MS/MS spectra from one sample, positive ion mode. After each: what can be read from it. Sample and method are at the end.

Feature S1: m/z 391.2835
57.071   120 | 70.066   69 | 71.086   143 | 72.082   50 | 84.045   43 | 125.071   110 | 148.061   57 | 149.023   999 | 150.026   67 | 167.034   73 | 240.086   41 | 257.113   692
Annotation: Tentative composition C24H39O4+. Class: Benzene and substituted derivatives. RT 0.3 min.
Peaks:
  167.034 C8H7O4+
  149.023 C8H5O3+
  71.086 C5H11+
  57.071 C4H9+

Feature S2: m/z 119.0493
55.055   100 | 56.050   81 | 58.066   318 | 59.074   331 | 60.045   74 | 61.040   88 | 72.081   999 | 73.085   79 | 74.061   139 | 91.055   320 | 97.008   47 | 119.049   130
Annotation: Tentative composition C8H7O+. May be an in-source fragment. RT 0.3 min.

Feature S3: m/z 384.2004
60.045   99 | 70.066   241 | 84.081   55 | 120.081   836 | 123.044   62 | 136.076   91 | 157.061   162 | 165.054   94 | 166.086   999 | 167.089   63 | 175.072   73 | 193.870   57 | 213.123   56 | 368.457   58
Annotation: Tentative formulas, best first: C19H30NO7+ (score 0.14, explains 44%). By mass alone: 157.061 C6H9N2O3+, 136.076 C8H10NO+, 123.044 C7H7O2+, 120.081 C8H10N+, 84.081 C5H10N+. Possible markers: 120.081 (phenylalanine immonium). RT 0.5 min.

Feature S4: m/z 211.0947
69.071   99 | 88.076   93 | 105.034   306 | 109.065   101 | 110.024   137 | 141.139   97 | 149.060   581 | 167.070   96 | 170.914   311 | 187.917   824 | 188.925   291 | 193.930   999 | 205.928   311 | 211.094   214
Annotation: By mass alone: 88.076 C4H10NO+. RT 0.7 min.

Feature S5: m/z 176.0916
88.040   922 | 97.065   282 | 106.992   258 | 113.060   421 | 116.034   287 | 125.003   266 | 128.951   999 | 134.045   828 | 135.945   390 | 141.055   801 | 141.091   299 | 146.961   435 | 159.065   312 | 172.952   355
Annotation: Composition C7H14NO4+; not identified further. Much of the strong signal is not assigned to this ion. RT 0.8 min.

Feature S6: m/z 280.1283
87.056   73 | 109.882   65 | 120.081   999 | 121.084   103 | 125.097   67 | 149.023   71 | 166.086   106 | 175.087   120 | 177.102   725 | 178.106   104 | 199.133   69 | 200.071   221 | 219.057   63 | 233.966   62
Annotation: [M+H]+ of C13H17N3O4; a weak lead is asparaginyl-phenylalanine, NC(=O)CC(N)C(=O)NC(Cc1ccccc1)C(=O)O or something close to it. Class: Carboxylic acids and derivatives. RT 0.9 min.
Peaks:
  200.071 C12H10NO2+ loss of CH8N2O2
  177.102 C10H13N2O+
  175.087 C10H11N2O+
  166.086 C9H12NO2+
  149.023 C8H5O3+
  125.097 C8H13O+
  120.081 C8H10N+
  87.056 C3H7N2O+
Chance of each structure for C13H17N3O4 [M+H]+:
  asparaginyl-phenylalanine, NC(=O)CC(N)C(=O)NC(Cc1ccccc1)C(=O)O 0.54
  Gly-Phe-Gly, NCC(=O)NC(Cc1ccccc1)C(=O)NCC(=O)O 0.03
  something else 0.43

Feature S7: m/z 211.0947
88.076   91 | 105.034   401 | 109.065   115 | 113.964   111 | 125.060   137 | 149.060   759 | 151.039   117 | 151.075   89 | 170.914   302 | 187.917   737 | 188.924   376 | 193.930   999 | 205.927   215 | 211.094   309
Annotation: By mass alone: 125.060 C7H9O2+, 88.076 C4H10NO+. RT 1.2 min.

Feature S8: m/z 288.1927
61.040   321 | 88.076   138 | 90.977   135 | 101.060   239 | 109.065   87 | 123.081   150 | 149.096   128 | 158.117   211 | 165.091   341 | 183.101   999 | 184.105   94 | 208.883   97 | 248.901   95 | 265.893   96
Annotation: By mass alone: 158.117 C8H16NO2+, 149.096 C10H13O+, 123.081 C8H11O+, 109.065 C7H9O+, 101.060 C5H9O2+, 88.076 C4H10NO+. RT 1.7 min.

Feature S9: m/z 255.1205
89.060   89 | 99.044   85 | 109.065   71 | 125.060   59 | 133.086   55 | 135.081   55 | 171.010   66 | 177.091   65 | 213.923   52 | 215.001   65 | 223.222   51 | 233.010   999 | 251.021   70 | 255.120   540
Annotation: By mass alone: 133.086 C6H13O3+, 99.044 C5H7O2+, 89.060 C4H9O2+. RT 2.1 min.

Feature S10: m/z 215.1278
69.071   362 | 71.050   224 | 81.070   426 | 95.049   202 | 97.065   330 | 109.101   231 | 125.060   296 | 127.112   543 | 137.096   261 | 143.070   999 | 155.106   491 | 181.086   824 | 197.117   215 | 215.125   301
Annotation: Ion C11H19O4+, likely [M+H]+ of C11H18O4; structure open. RT 2.2 min.
Peaks:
  197.117 C11H17O3+ loss of H2O
  181.086 C10H13O3+ loss of CH6O
  155.106 C9H15O2+ loss of C2H4O2
  143.070 C7H11O3+ loss of C4H8O
  137.096 C9H13O+ loss of C2H6O3
  127.112 C8H15O+ loss of C3H4O3
  125.060 C7H9O2+ loss of C4H10O2
  109.101 C8H13+
  97.065 C6H9O+
  95.049 C6H7O+
  81.070 C6H9+
  71.050 C4H7O+
  69.071 C5H9+

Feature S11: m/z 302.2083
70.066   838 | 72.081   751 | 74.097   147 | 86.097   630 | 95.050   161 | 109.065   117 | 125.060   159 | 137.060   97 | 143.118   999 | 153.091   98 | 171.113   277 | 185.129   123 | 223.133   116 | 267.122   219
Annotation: Ion C14H28N3O4+, likely [M+H]+ of C14H27N3O4; structure open. A better scan would help confirm this. RT 2.2 min.
Peaks:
  223.133 C13H19O3+ loss of CH9N3O
  185.129 C9H17N2O2+
  171.113 C8H15N2O2+
  153.091 C9H13O2+
  143.118 C7H15N2O+
  137.060 C8H9O2+
  125.060 C7H9O2+
  109.065 C7H9O+
  95.050 C6H7O+
  86.097 C5H12N+
  74.097 C4H12N+
  72.081 C4H10N+
  70.066 C4H8N+

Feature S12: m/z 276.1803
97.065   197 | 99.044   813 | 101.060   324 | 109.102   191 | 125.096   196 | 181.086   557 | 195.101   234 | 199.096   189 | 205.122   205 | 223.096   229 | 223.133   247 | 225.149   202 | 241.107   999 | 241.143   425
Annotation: Tentative composition C13H26NO5+. RT 2.4 min.
Peaks:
  241.143 C13H21O4+ loss of H2O + NH3
  223.133 C13H19O3+ loss of 2 H2O + NH3
  205.122 C13H17O2+ loss of H9NO3
  199.096 C10H15O4+ loss of C3H11NO
  195.101 C11H15O3+ loss of C2H11NO2
  181.086 C10H13O3+ loss of C3H13NO2
  125.096 C8H13O+
  109.102 C8H13+
  101.060 C5H9O2+
  99.044 C5H7O2+
  97.065 C6H9O+
Chance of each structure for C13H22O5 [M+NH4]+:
  7,9-dihydroxy-3-methyl-8-oxo-dodecan-4-olide, CCCC(O)C(=O)C(O)CCC1OC(=O)CC1C 0.13
  something else 0.87

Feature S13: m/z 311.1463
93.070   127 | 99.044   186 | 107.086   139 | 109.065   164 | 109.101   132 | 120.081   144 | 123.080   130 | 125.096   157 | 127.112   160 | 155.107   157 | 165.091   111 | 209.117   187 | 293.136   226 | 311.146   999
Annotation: Tentative formulas, best first: C14H24NaO6+ (score 0.68, explains 86%). The first would be C14H24O6 as [M+Na]+. Under C14H24NaO6+: fragment formulas: 293.136 C14H22NaO5+, 209.117 C12H17O3+, 165.091 C10H13O2+, 155.107 C9H15O2+, 127.112 C8H15O+, 125.096 C8H13O+, 123.080 C8H11O+, 109.101 C8H13+, 109.065 C7H9O+, 107.086 C8H11+, 99.044 C5H7O2+, 93.070 C7H9+. Neutral losses: H2O to 293.136. RT 2.7 min.

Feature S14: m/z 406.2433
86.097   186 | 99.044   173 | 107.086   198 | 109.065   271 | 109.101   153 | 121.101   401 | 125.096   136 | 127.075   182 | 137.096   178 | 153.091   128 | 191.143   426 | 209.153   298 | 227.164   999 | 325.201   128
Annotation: Tentative composition C19H36NO8+. The call may need more than this one scan. RT 2.8 min.
Peaks:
  325.201 C18H29O5+ loss of CH7NO3
  227.164 C13H23O3+
  209.153 C13H21O2+
  191.143 C13H19O+
  153.091 C9H13O2+
  137.096 C9H13O+
  127.075 C7H11O2+
  125.096 C8H13O+
  121.101 C9H13+
  109.101 C8H13+
  109.065 C7H9O+
  107.086 C8H11+
  99.044 C5H7O2+

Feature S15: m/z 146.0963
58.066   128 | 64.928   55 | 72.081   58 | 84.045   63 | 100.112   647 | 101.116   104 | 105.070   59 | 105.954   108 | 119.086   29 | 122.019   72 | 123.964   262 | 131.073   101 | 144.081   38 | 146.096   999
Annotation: Tentative composition C10H12N+. RT 3.4 min.

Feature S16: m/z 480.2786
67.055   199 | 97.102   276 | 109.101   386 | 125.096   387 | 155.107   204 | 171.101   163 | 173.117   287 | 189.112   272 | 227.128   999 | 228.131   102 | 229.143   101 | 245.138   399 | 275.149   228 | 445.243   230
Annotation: Tentative composition C22H42NO10+. RT 3.8 min.
Peaks:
  275.149 C13H23O6+
  245.138 C12H21O5+
  229.143 C12H21O4+
  227.128 C12H19O4+
  189.112 C9H17O4+
  173.117 C9H17O3+
  171.101 C9H15O3+
  155.107 C9H15O2+
  125.096 C8H13O+
  109.101 C8H13+
  97.102 C7H13+
  67.055 C5H7+

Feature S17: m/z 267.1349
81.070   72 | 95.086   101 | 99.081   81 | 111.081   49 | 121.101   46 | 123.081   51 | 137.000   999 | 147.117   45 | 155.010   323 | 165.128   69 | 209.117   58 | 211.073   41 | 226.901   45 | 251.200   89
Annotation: By mass alone: 165.128 C11H17O+, 123.081 C8H11O+, 99.081 C6H11O+, 95.086 C7H11+, 81.070 C6H9+. RT 3.8 min.

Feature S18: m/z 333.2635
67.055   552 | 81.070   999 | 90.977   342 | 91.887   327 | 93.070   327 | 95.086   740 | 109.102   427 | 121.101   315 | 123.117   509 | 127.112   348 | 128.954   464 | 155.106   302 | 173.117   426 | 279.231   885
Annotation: Ion C18H37O5+, likely [M+H]+ of C18H36O5; structure open. RT 4.3 min.
Peaks:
  173.117 C9H17O3+
  155.106 C9H15O2+
  127.112 C8H15O+
  123.117 C9H15+
  121.101 C9H13+
  109.102 C8H13+
  95.086 C7H11+
  93.070 C7H9+
  81.070 C6H9+
  67.055 C5H7+
Chance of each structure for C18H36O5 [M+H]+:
  Isophloionolic acid, O=C(O)CCCCCCCC(O)C(O)CCCCCCCCO 0.15
  something else 0.85

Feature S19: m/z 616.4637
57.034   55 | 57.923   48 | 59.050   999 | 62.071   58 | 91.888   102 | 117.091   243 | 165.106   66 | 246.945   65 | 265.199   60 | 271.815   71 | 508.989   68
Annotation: Likely PPG (10), CC(O)COC(C)COC(C)COC(C)COC(C)COC(C)COC(C)COC(C)COC(C)COC(C)CO (C30H62O11, [M+NH4]+). Class: Organooxygen compounds. A better scan would help confirm this. RT 4.5 min.
Peaks:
  117.091 C6H13O2+
  59.050 C3H7O+
  57.034 C3H5O+
Chance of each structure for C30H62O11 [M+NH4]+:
  PPG (10), CC(O)COC(C)COC(C)COC(C)COC(C)COC(C)COC(C)COC(C)COC(C)COC(C)CO 0.80
  something else 0.20

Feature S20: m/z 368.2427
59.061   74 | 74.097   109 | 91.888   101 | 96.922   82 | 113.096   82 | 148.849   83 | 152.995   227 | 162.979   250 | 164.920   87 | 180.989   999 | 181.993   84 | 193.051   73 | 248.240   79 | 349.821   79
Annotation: By mass alone: 113.096 C7H13O+, 74.097 C4H12N+. RT 4.8 min.

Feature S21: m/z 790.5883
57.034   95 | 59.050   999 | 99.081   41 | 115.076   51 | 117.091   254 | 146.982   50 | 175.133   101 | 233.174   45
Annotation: Likely CC(O)COC(C)COC(C)COC(C)COC(C)COC(C)COC(C)COC(C)COC(C)COC(C)COC(C)COC(C)COC(C)CO (C39H80O14, [M+NH4]+). RT 5.2 min.
Peaks:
  233.174 C12H25O4+
  175.133 C9H19O3+
  117.091 C6H13O2+
  115.076 C6H11O2+
  99.081 C6H11O+
  59.050 C3H7O+
  57.034 C3H5O+
Chance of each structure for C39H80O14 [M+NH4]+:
  CC(O)COC(C)COC(C)COC(C)COC(C)COC(C)COC(C)COC(C)COC(C)COC(C)COC(C)COC(C)COC(C)CO 0.76
  something else 0.24

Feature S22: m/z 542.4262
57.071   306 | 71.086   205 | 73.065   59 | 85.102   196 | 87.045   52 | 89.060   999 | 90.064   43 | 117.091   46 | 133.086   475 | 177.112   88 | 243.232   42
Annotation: [M+NH4]+ of C27H56O9; a weak lead is CCCCCCCCCCCOCCOCCOCCOCCOCCOCCOCCOCCO or something close to it. RT 5.7 min.
Peaks:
  243.232 C15H31O2+
  177.112 C8H17O4+
  133.086 C6H13O3+
  117.091 C6H13O2+
  89.060 C4H9O2+
  87.045 C4H7O2+
  85.102 C6H13+
  73.065 C4H9O+
  71.086 C5H11+
  57.071 C4H9+
Chance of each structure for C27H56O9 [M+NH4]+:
  CCCCCCCCCCCOCCOCCOCCOCCOCCOCCOCCOCCO 0.61
  something else 0.39

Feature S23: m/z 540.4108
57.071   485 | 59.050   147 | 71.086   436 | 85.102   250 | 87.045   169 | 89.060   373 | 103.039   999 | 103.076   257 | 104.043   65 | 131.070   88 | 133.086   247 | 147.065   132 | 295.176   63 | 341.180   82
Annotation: [M+NH4]+ of C27H54O9; a weak lead is CCCCCCCCCCCCCOCCOCCOCCOCCOCCOCCOCC(=O)O or something close to it. Class: Carboxylic acids and derivatives. RT 6.0 min.
Peaks:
  295.176 C13H27O7+
  147.065 C6H11O4+
  133.086 C6H13O3+
  131.070 C6H11O3+
  103.076 C5H11O2+
  103.039 C4H7O3+
  89.060 C4H9O2+
  87.045 C4H7O2+
  85.102 C6H13+
  71.086 C5H11+
  59.050 C3H7O+
  57.071 C4H9+
Chance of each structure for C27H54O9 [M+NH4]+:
  CCCCCCCCCCCCCOCCOCCOCCOCCOCCOCCOCC(=O)O 0.66
  something else 0.34

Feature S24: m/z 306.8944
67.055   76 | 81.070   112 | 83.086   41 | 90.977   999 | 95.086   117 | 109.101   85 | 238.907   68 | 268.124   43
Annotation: By mass alone: 95.086 C7H11+, 81.070 C6H9+, 67.055 C5H7+. RT 6.8 min.

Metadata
Organism or sample type: Homo sapiens
Acquired on: Q Exactive
Study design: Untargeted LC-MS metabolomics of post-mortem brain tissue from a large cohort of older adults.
Material: brain tissue
Dataset: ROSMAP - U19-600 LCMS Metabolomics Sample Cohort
